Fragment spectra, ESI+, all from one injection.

Scan(Title="F1", PrecursorMz=390.1944, PrecursorCharge="1+", peaks=[(67.055,13,"C5H7+"),(79.054,11,"C6H7+"),(81.070,28,"C6H9+"),(91.054,20,"C7H7+"),(93.070,23,"C7H9+"),(95.086,37,"C7H11+"),(105.070,19,"C8H9+"),(107.085,25,"C8H11+"),(109.101,13,"C8H13+"),(119.086,24,"C9H11+"),(121.065,14,"C8H9O+"),(121.101,20,"C9H13+"),(126.022,100,"C2H8NO3S+"),(131.086,24,"C10H11+"),(133.101,18,"C10H13+"),(135.081,15,"C9H11O+"),(135.117,18,"C10H15+"),(145.101,27,"C11H13+"),(147.117,18,"C11H15+"),(149.023,33,"C8H5O3+"),(149.096,12,"C10H13O+"),(159.117,20,"C12H15+"),(161.132,13,"C12H17+"),(163.112,14,"C11H15O+"),(169.101,12,"C13H13+"),(185.132,12,"C14H17+"),(187.148,19,"C14H19+"),(201.164,14,"C15H21+"),(211.149,24,"C16H19+"),(229.159,25,"C16H21O+"),(235.170,12,"C15H23O2+"),(247.169,58,"C16H23O2+"),(353.248,13),(354.175,18,"C18H28NO4S+ loss of 2 H2O"),(355.264,57),(372.184,43,"C18H30NO5S+ loss of H2O")])
Call: Tentative composition C18H32NO6S+. Estimated probability 0.64. tR 4.3 min.

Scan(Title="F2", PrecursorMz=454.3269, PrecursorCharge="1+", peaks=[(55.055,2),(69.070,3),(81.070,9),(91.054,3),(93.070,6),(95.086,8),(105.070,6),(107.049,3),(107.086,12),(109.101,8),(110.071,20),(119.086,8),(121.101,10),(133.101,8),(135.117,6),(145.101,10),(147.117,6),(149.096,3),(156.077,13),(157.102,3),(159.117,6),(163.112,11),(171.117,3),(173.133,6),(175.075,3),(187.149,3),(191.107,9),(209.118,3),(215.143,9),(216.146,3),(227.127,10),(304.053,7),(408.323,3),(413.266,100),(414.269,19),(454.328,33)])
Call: Low-mass fragments fit 173.133 C13H17+, 163.112 C11H15O+, 159.117 C12H15+, 156.077 C6H10N3O2+, 147.117 C11H15+, 145.101 C11H13+, 135.117 C10H15+, 133.101 C10H13+, 121.101 C9H13+, 119.086 C9H11+, 110.071 C5H8N3+, 109.101 C8H13+, 107.086 C8H11+, 105.070 C8H9+, 95.086 C7H11+, 93.070 C7H9+, 81.070 C6H9+. No formula scored well. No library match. tR 4.3 min.

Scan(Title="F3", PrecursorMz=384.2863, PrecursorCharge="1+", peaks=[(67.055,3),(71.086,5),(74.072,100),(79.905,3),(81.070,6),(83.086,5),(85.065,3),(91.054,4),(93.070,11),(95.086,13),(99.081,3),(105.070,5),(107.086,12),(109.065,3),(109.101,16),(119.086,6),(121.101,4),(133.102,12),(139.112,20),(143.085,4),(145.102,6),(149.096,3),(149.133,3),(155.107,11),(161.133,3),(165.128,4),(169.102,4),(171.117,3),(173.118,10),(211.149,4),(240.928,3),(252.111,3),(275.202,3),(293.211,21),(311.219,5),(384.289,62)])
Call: Low-mass fragments fit 173.118 C9H17O3+, 155.107 C9H15O2+, 145.102 C11H13+, 139.112 C9H15O+, 133.102 C10H13+, 119.086 C9H11+, 109.101 C8H13+, 107.086 C8H11+, 105.070 C8H9+, 95.086 C7H11+, 93.070 C7H9+, 81.070 C6H9+, 74.072 C2H8N3+. Ranked ion formulas (unconfirmed): C20H38N3O4+ 0.37. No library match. tR 4.3 min.

Scan(Title="F4", PrecursorMz=589.3014, PrecursorCharge="1+", peaks=[(162.112,3),(180.102,3),(297.123,30,"C17H17N2O3+"),(298.126,4),(299.139,12,"C17H19N2O3+"),(301.155,5,"C17H21N2O3+"),(332.174,4),(333.183,16,"C21H23N3O+•"),(346.192,32,"C22H24N3O+"),(347.195,6),(348.207,30,"C22H26N3O+"),(349.211,4),(392.197,12,"C23H26N3O3+"),(405.206,9,"C26H29O4+"),(406.212,19,"C24H28N3O3+"),(421.236,14),(447.217,5,"C28H31O5+"),(463.208,3),(464.218,100,"C26H30N3O5+"),(465.224,50,"C26H31N3O5+•"),(466.231,9),(589.303,25,"C33H41N4O6+ precursor")])
Call: Likely formula C33H40N4O6 ([M+H]+, ion C33H41N4O6+). Likely class: Tetrapyrroles and derivatives. Estimated probability 0.83. tR 4.3 min.
Possible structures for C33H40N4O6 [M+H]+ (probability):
CC=C1C(=CC2=NC(=Cc3[nH]c(CC4NC(=O)C(CC)=C4C)c(C)c3CCC(=O)O)C(CCC(=O)O)=C2C)NC(=O)C1C (in silico) 0.10
none of these 0.90

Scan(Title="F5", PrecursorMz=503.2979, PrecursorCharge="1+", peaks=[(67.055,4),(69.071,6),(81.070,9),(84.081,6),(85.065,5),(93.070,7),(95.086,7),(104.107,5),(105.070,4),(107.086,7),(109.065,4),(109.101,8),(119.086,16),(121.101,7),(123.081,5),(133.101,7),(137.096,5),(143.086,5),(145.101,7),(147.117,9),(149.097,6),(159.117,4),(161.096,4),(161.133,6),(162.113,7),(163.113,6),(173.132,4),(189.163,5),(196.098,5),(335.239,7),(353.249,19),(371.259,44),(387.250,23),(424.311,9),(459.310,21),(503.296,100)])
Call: Low-mass fragments fit 173.132 C13H17+, 163.113 C11H15O+, 162.113 C7H16NO3+, 161.133 C12H17+, 159.117 C12H15+, 149.097 C10H13O+, 147.117 C11H15+, 145.101 C11H13+, 143.086 C11H11+, 133.101 C10H13+, 123.081 C8H11O+, 121.101 C9H13+, 119.086 C9H11+, 109.101 C8H13+, 107.086 C8H11+, 105.070 C8H9+, 104.107 C5H14NO+, 95.086 C7H11+, 93.070 C7H9+, 85.065 C5H9O+, 84.081 C5H10N+, 81.070 C6H9+, 69.071 C5H9+, 67.055 C5H7+. No formula scored well. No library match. tR 4.3 min.

Scan(Title="F6", PrecursorMz=562.3042, PrecursorCharge="1+", peaks=[(81.070,6,"C6H9+"),(107.086,7,"C8H11+"),(119.086,8,"C9H11+"),(126.021,5),(162.113,40,"C7H16NO3+"),(169.841,5),(171.117,6,"C13H15+"),(180.102,5,"C10H14NO2+"),(211.149,7,"C16H19+"),(220.845,6),(325.262,7),(341.114,8),(393.279,12),(411.292,25,"C24H43O3S+"),(429.302,100,"C24H45O4S+"),(430.305,20),(482.350,28,"C27H48NO6+ loss of SO3")])
Call: Tentative composition C27H48NO9S+. This scan alone may not settle the call. Estimated probability 0.78. tR 4.3 min.

Scan(Title="F7", PrecursorMz=481.3163, PrecursorCharge="1+", peaks=[(81.070,24,"C6H9+"),(86.096,7),(93.070,17,"C7H9+"),(95.086,19,"C7H11+"),(97.065,7,"C6H9O+"),(104.107,100),(105.070,10,"C8H9+"),(105.110,16),(107.086,9,"C8H11+"),(109.101,8,"C8H13+"),(119.086,8,"C9H11+"),(121.065,7,"C8H9O+"),(121.101,19,"C9H13+"),(126.022,24),(131.086,7,"C10H11+"),(133.101,18,"C10H13+"),(143.086,8,"C11H11+"),(145.101,18,"C11H13+"),(147.117,18,"C11H15+"),(157.102,7,"C12H13+"),(159.117,21,"C12H15+"),(161.133,19,"C12H17+"),(184.074,17,"C9H12O4+•"),(187.149,7,"C14H19+"),(209.133,16,"C16H17+"),(213.164,17,"C16H21+"),(253.195,47,"C19H25+"),(255.210,34,"C19H27+"),(271.205,23,"C19H27O+"),(283.242,24,"C21H31+"),(311.236,7),(359.160,18),(409.275,24,"C27H37O3+ loss of H8O4"),(411.293,8),(427.283,18,"C27H39O4+ loss of 3 H2O"),(481.313,20,"C27H45O7+ precursor")])
Call: Tentative composition C27H45O7+. This ion alone may not settle the call. Estimated probability 0.88. tR 4.4 min.

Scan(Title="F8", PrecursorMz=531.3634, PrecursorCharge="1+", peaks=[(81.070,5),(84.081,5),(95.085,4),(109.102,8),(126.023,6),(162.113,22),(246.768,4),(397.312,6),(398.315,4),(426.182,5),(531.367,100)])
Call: Low-mass fragments fit 162.113 C7H16NO3+, 109.102 C8H13+, 95.085 C7H11+, 84.081 C5H10N+, 81.070 C6H9+. No formula scored well. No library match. tR 4.4 min.

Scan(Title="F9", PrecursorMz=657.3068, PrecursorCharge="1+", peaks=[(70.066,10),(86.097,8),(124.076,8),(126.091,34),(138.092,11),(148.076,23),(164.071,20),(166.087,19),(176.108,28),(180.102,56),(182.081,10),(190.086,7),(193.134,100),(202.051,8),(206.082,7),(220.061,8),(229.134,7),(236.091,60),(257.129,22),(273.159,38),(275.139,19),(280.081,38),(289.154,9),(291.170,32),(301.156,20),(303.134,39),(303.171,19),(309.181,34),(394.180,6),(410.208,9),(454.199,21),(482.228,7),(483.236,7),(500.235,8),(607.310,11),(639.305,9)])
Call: Low-mass fragments fit 166.087 C9H12NO2+, 138.092 C8H12NO+, 126.091 C7H12NO+, 124.076 C7H10NO+, 86.097 C5H12N+, 70.066 C4H8N+. No formula scored well. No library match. tR 4.4 min.

Scan(Title="F10", PrecursorMz=447.2719, PrecursorCharge="1+", peaks=[(67.055,2,"C5H7+"),(69.070,2,"C5H9+"),(81.070,3,"C6H9+"),(85.028,9,"C4H5O2+"),(91.054,2,"C7H7+"),(93.070,3,"C7H9+"),(95.086,8,"C7H11+"),(97.064,2,"C6H9O+"),(97.101,2,"C7H13+"),(107.086,3,"C8H11+"),(109.101,3,"C8H13+"),(111.080,2,"C7H11O+"),(119.086,2,"C9H11+"),(121.102,6,"C9H13+"),(123.081,2,"C8H11O+"),(133.101,3,"C10H13+"),(145.101,6,"C11H13+"),(147.117,3,"C11H15+"),(149.133,2,"C11H17+"),(152.058,3),(156.078,2),(157.102,2,"C12H13+"),(159.117,3,"C12H15+"),(161.133,2,"C12H17+"),(199.149,2,"C15H19+"),(201.127,31,"C14H17O+"),(209.132,2,"C16H17+"),(219.175,2,"C15H23O+"),(229.121,2),(367.191,10),(385.201,23),(393.281,2),(395.186,11),(411.288,3),(413.196,5),(447.273,100,"C24H40NaO6+ precursor")])
Call: Tentative composition C24H40NaO6+. This scan alone may not settle the call. Estimated probability 0.84. tR 4.4 min.

Scan(Title="F11", PrecursorMz=613.2820, PrecursorCharge="1+", peaks=[(126.022,10,"C2H8NO3S+"),(126.091,2),(180.102,100,"C10H14NO2+"),(181.106,7),(199.149,2),(208.064,3),(209.133,4),(227.144,4),(305.186,5,"C17H25N2O3+"),(319.241,7),(337.252,13),(462.268,25),(463.270,5),(480.279,7),(498.288,4)])
Call: Tentatively 3-Sulfocholyltaurine, CC(CCC(=O)NCCS(=O)(=O)O)C1CCC2C3C(O)CC4CC(OS(=O)(=O)O)CCC4(C)C3CC(O)C12C or a related isomer (C26H45NO10S2, [M+NH4]+). Estimated probability 0.51. tR 4.4 min.
Possible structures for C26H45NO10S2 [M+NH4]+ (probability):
3-Sulfocholyltaurine, CC(CCC(=O)NCCS(=O)(=O)O)C1CCC2C3C(O)CC4CC(OS(=O)(=O)O)CCC4(C)C3CC(O)C12C 0.13
CC(CCC(=O)NCCS(=O)(=O)O)C1CCC2C3C(OS(=O)(=O)O)CC4CC(O)CCC4(C)C3CC(O)C12C 0.06
CC(CCC(=O)NCCS(=O)(=O)O)C1CCC2C3C(OS(=O)(=O)O)C(O)C4CC(O)CCC4(C)C3CCC12C 0.04
none of these 0.77

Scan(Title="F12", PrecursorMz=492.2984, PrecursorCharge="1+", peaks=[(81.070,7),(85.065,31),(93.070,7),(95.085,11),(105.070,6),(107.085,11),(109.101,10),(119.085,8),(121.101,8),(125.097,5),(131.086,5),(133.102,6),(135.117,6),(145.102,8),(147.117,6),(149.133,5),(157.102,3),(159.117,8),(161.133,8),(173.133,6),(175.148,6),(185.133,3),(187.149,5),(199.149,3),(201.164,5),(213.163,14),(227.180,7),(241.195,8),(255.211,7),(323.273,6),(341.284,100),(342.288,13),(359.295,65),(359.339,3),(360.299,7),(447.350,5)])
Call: Likely formula C24H42O7S ([M+NH4]+, ion C24H46NO7S+). tR 4.4 min.

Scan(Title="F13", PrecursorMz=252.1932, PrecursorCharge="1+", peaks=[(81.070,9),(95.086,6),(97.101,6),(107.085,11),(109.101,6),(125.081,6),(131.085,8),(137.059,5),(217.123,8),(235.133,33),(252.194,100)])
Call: Composition C13H27NNaO2+; not identified further. This ion alone may not settle the call. tR 4.4 min.

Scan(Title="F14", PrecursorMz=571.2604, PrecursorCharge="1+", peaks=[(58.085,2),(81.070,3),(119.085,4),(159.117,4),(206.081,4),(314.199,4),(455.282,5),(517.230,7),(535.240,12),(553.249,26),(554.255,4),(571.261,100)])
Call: Precursor loses H2O to 553.249, 2 H2O to 535.240, 3 H2O to 517.230. Low-mass fragments fit 159.117 C12H15+, 119.085 C9H11+, 81.070 C6H9+. Ranked ion formulas (unconfirmed): C37H35N2O4+ 0.23. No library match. tR 4.4 min.

Scan(Title="F15", PrecursorMz=396.2742, PrecursorCharge="1+", peaks=[(62.061,8),(67.055,7,"C5H7+"),(79.055,7,"C6H7+"),(81.070,10,"C6H9+"),(83.086,3),(93.070,7,"C7H9+"),(95.086,11,"C7H11+"),(105.070,8,"C8H9+"),(107.086,7,"C8H11+"),(109.101,9,"C8H13+"),(119.086,6,"C9H11+"),(121.102,7,"C9H13+"),(126.022,3),(131.086,6,"C10H11+"),(133.102,7,"C10H13+"),(137.060,100,"C8H9O2+"),(143.086,3),(145.101,6,"C11H13+"),(147.080,7,"C10H11O+"),(147.117,6,"C11H15+"),(157.102,3),(159.117,4),(161.096,6,"C11H13O+"),(163.076,40,"C10H11O2+"),(173.133,3),(177.091,23,"C11H13O2+"),(269.190,19,"C19H25O+"),(289.216,8,"C19H29O2+"),(297.221,3),(299.200,6,"C20H27O2+ loss of C2H11NO3"),(317.211,77,"C20H29O3+ loss of C2H9NO2"),(318.214,11),(325.215,10,"C22H29O2+ loss of H9NO3"),(335.221,36,"C20H31O4+ loss of C2H7NO"),(336.253,9,"C20H34NO3+ loss of C2H4O2"),(343.228,21,"C22H31O3+ loss of 2 H2O + NH3")])
Call: Likely formula C22H34O5 ([M+NH4]+, ion C22H38NO5+). Estimated probability 0.70. tR 4.4 min.

Scan(Title="F16", PrecursorMz=452.3731, PrecursorCharge="1+", peaks=[(69.070,4),(81.070,13,"C6H9+"),(93.070,5,"C7H9+"),(95.086,11,"C7H11+"),(105.070,5,"C8H9+"),(107.086,9,"C8H11+"),(109.101,17,"C8H13+"),(119.086,6,"C9H11+"),(121.101,8,"C9H13+"),(123.117,4,"C9H15+"),(131.086,4,"C10H11+"),(133.101,6,"C10H13+"),(135.117,7,"C10H15+"),(145.101,13,"C11H13+"),(147.117,5,"C11H15+"),(149.133,4,"C11H17+"),(159.117,14,"C12H15+"),(161.133,5,"C12H17+"),(171.117,5,"C13H15+"),(173.133,6,"C13H17+"),(175.148,4),(199.148,7,"C15H19+"),(201.164,6,"C15H21+"),(213.164,10,"C16H21+"),(215.180,5,"C16H23+"),(227.180,7,"C17H23+"),(241.195,5,"C18H25+"),(253.195,7),(255.211,11),(281.226,5),(363.305,13,"C27H39+ loss of H11NO4"),(381.316,100,"C27H41O+ loss of H9NO3"),(382.319,15),(399.326,35,"C27H43O2+ loss of 2 H2O + NH3"),(400.329,5),(417.337,17,"C27H45O3+ loss of H2O + NH3")])
Call: Likely formula C27H46O4 ([M+NH4]+, ion C27H50NO4+). Estimated probability 0.97. tR 4.4 min.
Possible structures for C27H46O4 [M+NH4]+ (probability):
3alpha,7alpha,12alpha-trihydroxy-5beta-cholestan-26-al, CC(C=O)CCCC(C)C1CCC2C3C(O)CC4CC(O)CCC4(C)C3CC(O)C12C 0.12
5-Cholestene-3beta,7alpha,12alpha,25-tetrol, CC(CCCC(C)(C)O)C1CCC2C3C(O)C=C4CC(O)CCC4(C)C3CC(O)C12C 0.04
CC(CCC(O)C(C)(C)O)C1CCC2C3C(O)CC4CC(=O)CCC4(C)C3CCC12C 0.03
none of these 0.81
